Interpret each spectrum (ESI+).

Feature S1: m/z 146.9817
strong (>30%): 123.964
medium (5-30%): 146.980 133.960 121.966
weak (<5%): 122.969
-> Reads as inorganic or metal-containing ion. It comes off at 10.4 min.

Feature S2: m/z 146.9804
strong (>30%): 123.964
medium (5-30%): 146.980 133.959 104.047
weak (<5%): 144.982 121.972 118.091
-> Reads as inorganic or metal-containing ion. It comes off at 9.4 min.

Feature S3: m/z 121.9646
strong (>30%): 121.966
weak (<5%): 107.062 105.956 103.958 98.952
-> Reads as inorganic or metal-containing ion. It comes off at 10.0 min.

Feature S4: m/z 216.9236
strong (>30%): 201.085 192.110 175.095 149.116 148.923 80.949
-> Probably not a sample metabolite as such: salt cluster ion, C2H2O4ClNa4+. A better scan would help confirm this. It comes off at 9.6 min.

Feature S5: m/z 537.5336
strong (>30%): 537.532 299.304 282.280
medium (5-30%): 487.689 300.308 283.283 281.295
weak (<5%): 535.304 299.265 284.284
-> C34H69N2O2+; most likely C34H68N2O2 as [M+H]+. No structure assigned. A better scan would help confirm this. It comes off at 10.4 min.
Peaks: m/z 537.532 precursor; m/z 299.304 C18H39N2O+; m/z 282.280 C18H36NO+; m/z 281.295 C18H37N2+
Ranked candidates for C34H68N2O2 [M+H]+: N-[2-(hexadecanoylamino)ethyl]hexadecanamide, CCCCCCCCCCCCCCCC(=O)NCCNC(=O)CCCCCCCCCCCCCCC, p=0.45; other, p=0.55

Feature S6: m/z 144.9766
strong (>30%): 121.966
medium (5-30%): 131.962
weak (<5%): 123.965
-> Reads as inorganic or metal-containing ion. It comes off at 10.4 min.

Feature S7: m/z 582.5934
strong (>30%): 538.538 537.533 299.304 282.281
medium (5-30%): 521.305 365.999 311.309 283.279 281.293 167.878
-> Best ion formula, uncertain: C36H76N3O2+. A better scan would help confirm this. It comes off at 10.5 min.

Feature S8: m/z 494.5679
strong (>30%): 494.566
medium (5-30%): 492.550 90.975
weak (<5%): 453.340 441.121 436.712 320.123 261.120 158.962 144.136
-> Best ion formula, uncertain: C34H72N+. A better scan would help confirm this. It comes off at 10.4 min.

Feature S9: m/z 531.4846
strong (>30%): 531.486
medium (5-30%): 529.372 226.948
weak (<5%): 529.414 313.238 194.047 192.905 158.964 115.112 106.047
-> Best ion formula, uncertain: C32H64N2NaO2+. This ion alone may not settle the call. It comes off at 9.7 min.

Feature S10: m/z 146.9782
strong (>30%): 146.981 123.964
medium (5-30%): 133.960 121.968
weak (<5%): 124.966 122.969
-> Reads as inorganic or metal-containing ion. It comes off at 10.1 min.

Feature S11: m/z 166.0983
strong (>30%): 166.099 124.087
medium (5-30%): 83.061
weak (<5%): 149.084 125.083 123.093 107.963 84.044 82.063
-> Ranked ion formulas (unconfirmed): C8H12N3O+ (score 0.08, explains 58%). Mass differences fit C2H2O to 124.087. It comes off at 10.2 min.

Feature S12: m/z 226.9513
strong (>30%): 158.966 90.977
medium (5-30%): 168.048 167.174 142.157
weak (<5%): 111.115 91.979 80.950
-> Probably not a sample metabolite as such: salt cluster ion, C3H3O6Na4+. It comes off at 10.0 min.

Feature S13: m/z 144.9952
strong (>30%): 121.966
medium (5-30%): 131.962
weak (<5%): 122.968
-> Reads as inorganic or metal-containing ion. It comes off at 10.4 min.

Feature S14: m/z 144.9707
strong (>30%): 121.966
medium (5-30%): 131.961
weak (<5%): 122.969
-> Reads as inorganic or metal-containing ion. It comes off at 10.3 min.

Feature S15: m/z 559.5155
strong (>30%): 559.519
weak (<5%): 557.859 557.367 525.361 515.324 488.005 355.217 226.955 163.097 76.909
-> Best ion formula, uncertain: C34H68N2NaO2+. This ion alone may not settle the call. It comes off at 10.4 min.

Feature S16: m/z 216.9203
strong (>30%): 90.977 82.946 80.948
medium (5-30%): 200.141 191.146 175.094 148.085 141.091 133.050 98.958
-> Reads as inorganic or metal-containing ion. A better scan would help confirm this. It comes off at 10.0 min.

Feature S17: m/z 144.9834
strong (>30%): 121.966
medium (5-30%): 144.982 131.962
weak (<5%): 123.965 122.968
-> Best ion formula, uncertain: C5H2N2NaS+. A better scan would help confirm this. Some main peaks are unassigned, so the spectrum may be mixed. It comes off at 9.7 min.

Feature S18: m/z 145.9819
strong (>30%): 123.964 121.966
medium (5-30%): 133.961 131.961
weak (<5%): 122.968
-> Reads as inorganic or metal-containing ion. It comes off at 10.5 min.

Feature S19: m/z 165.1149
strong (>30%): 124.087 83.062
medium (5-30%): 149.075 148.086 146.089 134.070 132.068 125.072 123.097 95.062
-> No annotation. It comes off at 9.8 min.

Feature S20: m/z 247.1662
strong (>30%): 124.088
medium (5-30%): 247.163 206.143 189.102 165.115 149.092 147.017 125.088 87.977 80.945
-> Ion formula C12H19N6+; adduct and structure open. A better scan would help confirm this. It comes off at 10.0 min.

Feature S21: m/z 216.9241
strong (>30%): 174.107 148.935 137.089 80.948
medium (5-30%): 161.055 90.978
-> Probably not a sample metabolite as such: salt cluster ion, C2O2ClF3Na3+. It comes off at 9.9 min.

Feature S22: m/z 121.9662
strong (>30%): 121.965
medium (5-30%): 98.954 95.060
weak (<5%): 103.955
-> Reads as inorganic or metal-containing ion. A better scan would help confirm this. It comes off at 9.5 min.

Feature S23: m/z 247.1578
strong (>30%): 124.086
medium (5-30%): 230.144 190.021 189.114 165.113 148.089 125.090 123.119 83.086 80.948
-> By mass alone: 83.086 C6H11+. It comes off at 9.9 min.

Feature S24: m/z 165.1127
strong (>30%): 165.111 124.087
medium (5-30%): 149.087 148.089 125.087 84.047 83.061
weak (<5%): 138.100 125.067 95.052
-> Ranked ion formulas (unconfirmed): C8H13N4+ (score 0.88, explains 42%). If C8H13N4+: fragment formulas: 124.087 C6H10N3+, 83.061 C4H7N2+. It comes off at 9.4 min.

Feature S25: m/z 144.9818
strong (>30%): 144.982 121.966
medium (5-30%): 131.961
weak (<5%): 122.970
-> Reads as inorganic or metal-containing ion. It comes off at 9.8 min.

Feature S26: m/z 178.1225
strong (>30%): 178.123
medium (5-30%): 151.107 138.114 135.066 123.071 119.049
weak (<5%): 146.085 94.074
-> Best ion formula, uncertain: C11H16NO+. It comes off at 9.8 min.

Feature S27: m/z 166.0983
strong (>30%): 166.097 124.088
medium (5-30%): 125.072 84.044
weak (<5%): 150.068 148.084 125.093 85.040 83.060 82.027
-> Best ion formula, uncertain: C8H12N3O+. A better scan would help confirm this. It comes off at 9.4 min.

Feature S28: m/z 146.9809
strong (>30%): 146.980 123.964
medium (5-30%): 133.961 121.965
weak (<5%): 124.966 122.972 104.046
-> Reads as inorganic or metal-containing ion. It comes off at 10.0 min.

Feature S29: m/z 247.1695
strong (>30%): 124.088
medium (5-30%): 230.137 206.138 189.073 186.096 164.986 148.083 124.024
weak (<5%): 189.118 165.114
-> Best ion formula, uncertain: C16H23O2+. A better scan would help confirm this. It comes off at 10.0 min.

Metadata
Instrument: maXis
Study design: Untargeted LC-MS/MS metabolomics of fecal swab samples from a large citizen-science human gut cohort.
Sample: run type: blank
Dataset: AmericanGut3K dataset
